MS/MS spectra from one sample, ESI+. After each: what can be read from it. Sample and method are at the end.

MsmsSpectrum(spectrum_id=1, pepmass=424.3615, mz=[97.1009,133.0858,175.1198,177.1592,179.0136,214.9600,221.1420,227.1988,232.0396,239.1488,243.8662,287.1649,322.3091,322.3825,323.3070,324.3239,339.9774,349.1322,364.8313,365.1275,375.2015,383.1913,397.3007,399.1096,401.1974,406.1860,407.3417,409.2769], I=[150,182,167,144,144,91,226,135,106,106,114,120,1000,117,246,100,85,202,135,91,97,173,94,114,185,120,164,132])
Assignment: Ion formula probably C22H50NO6+. A better scan would help confirm this. Elutes at 6.4 min.

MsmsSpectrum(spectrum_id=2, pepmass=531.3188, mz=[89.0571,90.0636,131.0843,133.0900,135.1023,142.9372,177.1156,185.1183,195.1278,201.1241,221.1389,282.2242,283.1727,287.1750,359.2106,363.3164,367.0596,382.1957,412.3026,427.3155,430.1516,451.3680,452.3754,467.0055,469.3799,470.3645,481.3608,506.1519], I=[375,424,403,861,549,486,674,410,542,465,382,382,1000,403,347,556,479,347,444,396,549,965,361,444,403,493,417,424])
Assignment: Ion formula probably C24H51O10S+. This ion alone may not settle the call. Some main peaks are unassigned, so the spectrum may be mixed. Elutes at 6.4 min.

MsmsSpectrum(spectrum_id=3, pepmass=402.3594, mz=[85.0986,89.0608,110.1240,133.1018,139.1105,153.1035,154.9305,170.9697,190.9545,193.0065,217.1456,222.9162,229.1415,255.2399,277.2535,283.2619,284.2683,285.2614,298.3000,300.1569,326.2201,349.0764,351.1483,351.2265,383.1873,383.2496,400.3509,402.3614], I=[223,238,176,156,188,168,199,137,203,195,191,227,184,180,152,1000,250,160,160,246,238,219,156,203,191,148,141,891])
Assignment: The ion is C23H48NO4+. A better scan would help confirm this. Some main peaks are unassigned, so the spectrum may be mixed. Elutes at 6.4 min.

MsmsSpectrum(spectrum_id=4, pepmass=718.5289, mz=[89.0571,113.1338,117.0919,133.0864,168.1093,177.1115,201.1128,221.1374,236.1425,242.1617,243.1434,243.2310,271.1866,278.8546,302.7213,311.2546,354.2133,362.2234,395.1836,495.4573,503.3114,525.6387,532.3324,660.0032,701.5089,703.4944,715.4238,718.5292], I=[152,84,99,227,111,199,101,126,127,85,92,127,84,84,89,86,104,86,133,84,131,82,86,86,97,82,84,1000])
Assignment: Ion formula probably C35H76NO13+. Elutes at 6.4 min.

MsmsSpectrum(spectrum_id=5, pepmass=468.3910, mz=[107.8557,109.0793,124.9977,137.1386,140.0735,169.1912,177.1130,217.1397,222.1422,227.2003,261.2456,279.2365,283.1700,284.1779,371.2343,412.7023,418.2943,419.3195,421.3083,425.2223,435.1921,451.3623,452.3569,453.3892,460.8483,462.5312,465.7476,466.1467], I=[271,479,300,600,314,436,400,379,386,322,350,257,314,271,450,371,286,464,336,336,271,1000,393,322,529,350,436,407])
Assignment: Ion formula probably C24H54NO7+. A better scan would help confirm this. Some main peaks are unassigned, so the spectrum may be mixed. Elutes at 6.4 min.

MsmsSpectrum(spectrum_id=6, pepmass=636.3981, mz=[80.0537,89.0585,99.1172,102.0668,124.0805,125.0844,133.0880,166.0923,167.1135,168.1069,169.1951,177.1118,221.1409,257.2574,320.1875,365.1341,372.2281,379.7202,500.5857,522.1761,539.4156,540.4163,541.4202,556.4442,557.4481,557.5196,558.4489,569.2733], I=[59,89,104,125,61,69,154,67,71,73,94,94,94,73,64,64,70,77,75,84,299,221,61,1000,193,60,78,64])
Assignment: Ion formula probably C28H62NO12S+. A better scan would help confirm this. Elutes at 6.4 min.

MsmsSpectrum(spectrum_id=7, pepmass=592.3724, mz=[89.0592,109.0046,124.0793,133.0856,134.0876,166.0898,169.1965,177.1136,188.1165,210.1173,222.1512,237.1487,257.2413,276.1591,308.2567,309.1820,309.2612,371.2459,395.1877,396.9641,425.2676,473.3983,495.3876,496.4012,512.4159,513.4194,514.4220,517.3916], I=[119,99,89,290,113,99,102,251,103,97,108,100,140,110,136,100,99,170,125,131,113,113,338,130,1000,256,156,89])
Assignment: Ion formula probably C26H58NO11S+. A better scan would help confirm this. Elutes at 6.5 min.

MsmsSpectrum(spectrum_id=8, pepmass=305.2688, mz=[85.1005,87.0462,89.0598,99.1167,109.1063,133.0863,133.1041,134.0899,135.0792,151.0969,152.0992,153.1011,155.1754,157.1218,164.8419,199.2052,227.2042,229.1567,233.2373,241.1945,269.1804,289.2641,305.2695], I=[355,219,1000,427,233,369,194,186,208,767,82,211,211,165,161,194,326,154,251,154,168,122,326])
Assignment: C17H37O4+; most likely C17H36O4 as [M+H]+. No structure assigned. Confidence 0.78. Elutes at 6.5 min.
Possible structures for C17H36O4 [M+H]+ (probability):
- 30% 2-[2-(2-undecoxyethoxy)ethoxy]ethanol, CCCCCCCCCCCOCCOCCOCCO
- 4% 2-[2-[2-(3-methyldecoxy)ethoxy]ethoxy]ethanol, CCCCCCCC(C)CCOCCOCCOCCO
- 4% 2-[2-[2-(8-methyldecoxy)ethoxy]ethoxy]ethanol, CCC(C)CCCCCCCOCCOCCOCCO
- 62% none of these

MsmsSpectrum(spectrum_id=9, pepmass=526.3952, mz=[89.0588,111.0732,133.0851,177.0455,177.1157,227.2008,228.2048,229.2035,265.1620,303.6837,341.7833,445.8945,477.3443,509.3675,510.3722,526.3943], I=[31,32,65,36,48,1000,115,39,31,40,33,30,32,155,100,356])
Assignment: [M+NH4]+ of C26H52O9; a weak lead is CCCCCCCCCCCC(=O)OCCOCCOCCOCCOCCOCCOCCO or something close to it. Likely class: Fatty Acyls. Confidence 0.69. Elutes at 6.5 min.
Possible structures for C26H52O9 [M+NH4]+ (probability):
- 69% CCCCCCCCCCCC(=O)OCCOCCOCCOCCOCCOCCOCCO
- 31% none of these

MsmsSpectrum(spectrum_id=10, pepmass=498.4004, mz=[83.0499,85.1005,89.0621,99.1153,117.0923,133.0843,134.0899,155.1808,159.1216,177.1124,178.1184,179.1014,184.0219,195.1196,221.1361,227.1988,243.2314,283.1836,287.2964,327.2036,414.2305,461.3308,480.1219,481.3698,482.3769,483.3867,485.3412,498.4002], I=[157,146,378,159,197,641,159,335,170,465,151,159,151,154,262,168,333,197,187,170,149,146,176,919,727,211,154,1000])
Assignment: Ion formula probably C25H56NO8+. A better scan would help confirm this. Elutes at 6.5 min.

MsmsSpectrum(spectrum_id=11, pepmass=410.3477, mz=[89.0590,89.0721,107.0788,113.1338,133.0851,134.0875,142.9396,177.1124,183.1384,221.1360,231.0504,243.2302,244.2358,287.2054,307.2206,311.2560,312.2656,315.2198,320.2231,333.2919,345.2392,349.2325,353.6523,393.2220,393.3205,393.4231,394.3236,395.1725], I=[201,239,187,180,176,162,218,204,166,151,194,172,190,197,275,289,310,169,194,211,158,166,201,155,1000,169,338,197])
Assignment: The ion is C21H48NO6+. A better scan would help confirm this. Some main peaks are unassigned, so the spectrum may be mixed. Elutes at 6.6 min.

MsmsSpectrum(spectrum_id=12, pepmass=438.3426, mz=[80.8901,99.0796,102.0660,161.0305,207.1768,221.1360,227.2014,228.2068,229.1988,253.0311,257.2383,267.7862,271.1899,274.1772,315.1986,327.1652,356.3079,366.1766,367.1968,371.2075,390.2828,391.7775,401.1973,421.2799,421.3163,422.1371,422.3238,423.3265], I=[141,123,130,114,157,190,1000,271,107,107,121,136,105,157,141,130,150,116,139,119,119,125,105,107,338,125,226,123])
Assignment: The ion is C22H48NO7+. A better scan would help confirm this. Some main peaks are unassigned, so the spectrum may be mixed. Elutes at 6.6 min.

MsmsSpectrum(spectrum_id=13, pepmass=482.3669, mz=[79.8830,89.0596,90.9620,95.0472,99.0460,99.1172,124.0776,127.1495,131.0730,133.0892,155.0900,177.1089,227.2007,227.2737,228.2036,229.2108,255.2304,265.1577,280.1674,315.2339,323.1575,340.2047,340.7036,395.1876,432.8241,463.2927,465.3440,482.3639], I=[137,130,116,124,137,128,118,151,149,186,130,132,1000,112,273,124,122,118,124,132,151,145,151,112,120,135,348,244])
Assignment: Ion formula probably C24H52NO8+. A better scan would help confirm this. Elutes at 6.6 min.

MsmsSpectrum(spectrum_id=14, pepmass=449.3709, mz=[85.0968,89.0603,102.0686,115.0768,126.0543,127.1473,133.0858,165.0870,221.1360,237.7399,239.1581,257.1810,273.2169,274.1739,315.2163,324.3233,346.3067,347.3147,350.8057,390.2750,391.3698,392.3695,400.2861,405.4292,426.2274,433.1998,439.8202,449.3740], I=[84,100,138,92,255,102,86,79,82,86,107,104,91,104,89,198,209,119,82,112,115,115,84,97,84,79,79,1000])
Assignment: Ion formula probably C25H50N2NaO3+. A better scan would help confirm this. Elutes at 6.6 min.

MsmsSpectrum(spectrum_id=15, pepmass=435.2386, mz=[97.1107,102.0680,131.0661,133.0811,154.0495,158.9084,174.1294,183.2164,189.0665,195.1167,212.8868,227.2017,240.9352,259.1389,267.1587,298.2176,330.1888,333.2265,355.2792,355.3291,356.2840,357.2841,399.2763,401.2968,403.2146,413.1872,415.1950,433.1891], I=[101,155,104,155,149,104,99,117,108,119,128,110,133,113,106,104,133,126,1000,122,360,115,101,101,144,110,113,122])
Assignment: [M+Na]+ of C19H40O7S; a weak lead is 2-[2-(2-tridecoxyethoxy)ethoxy]ethyl hydrogen sulfate, CCCCCCCCCCCCCOCCOCCOCCOS(=O)(=O)O or something close to it. Elutes at 6.6 min.

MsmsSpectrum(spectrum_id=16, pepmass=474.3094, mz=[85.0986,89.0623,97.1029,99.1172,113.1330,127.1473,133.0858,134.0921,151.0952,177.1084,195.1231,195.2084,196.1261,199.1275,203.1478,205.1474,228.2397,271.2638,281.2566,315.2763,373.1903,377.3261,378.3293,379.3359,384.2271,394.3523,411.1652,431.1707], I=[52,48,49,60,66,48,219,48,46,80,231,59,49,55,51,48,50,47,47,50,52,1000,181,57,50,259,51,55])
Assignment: C21H48NO8S+; most likely C21H44O8S as [M+NH4]+. No structure assigned. Likely class: Organic sulfuric acids and derivatives. Confidence 0.75. Elutes at 6.7 min.
Possible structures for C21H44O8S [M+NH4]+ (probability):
- 30% CCCCCCCCCCCCCOCCOCCOCCOCCOS(=O)(=O)O
- 70% none of these

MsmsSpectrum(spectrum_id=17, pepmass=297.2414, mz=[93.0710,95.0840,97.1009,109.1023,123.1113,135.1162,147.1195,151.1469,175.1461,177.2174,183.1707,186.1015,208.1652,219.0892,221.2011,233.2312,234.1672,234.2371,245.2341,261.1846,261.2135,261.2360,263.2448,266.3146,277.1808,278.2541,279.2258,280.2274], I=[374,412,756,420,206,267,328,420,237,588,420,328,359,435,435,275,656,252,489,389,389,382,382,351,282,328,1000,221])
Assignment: Ion formula probably C18H33O3+. Some main peaks are unassigned, so the spectrum may be mixed. Elutes at 6.7 min.

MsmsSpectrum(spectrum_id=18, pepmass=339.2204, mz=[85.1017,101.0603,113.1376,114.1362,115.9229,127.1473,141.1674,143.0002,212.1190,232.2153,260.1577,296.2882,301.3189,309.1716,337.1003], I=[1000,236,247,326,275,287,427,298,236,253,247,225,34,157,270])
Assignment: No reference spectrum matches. No confident formula. Fragments with one fitting formula: 127.1473 C9H19+, 85.1017 C6H13+. Elutes at 6.7 min.

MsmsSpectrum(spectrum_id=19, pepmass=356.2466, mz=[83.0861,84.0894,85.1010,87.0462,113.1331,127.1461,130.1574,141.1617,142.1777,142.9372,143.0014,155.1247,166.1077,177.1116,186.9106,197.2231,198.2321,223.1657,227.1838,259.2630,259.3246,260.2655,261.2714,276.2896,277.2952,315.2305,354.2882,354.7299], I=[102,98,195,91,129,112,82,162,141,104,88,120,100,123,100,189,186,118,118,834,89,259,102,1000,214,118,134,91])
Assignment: Ion formula probably C19H34NO5+. A better scan would help confirm this. Some main peaks are unassigned, so the spectrum may be mixed. Elutes at 6.7 min.

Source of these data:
Organism or sample type: Homo sapiens
Acquired on: maXis
Method: C18 positive ESI, maXis Q-TOF
Time: week 9
Material: skin swab, Arm
Treatment: personal products resumed
Clinical group: healthy
Project: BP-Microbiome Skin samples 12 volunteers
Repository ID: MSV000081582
